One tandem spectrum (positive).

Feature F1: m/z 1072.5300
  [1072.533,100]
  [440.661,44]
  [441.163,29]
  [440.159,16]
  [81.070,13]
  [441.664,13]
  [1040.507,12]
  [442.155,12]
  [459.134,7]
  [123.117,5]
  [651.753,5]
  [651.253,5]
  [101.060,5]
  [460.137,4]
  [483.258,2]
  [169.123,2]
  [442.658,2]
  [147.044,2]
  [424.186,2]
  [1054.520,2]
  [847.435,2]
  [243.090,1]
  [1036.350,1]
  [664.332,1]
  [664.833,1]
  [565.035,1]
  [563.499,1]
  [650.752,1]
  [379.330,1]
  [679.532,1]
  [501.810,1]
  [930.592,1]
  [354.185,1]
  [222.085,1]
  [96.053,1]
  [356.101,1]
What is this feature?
Mass differences fit CH4O to 1040.507. Fragments with one fitting formula: 123.117 C9H15+, 101.060 C5H9O2+, 81.070 C6H9+. RT = 226 s

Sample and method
Species: Methylobacter tundripaludum
Acquired on: Q-Exactive
Preparation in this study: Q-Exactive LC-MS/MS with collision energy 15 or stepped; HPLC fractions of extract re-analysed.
Sample metadata: method: stepped collision energy
Study: Methylobacter Natural Product Discovery
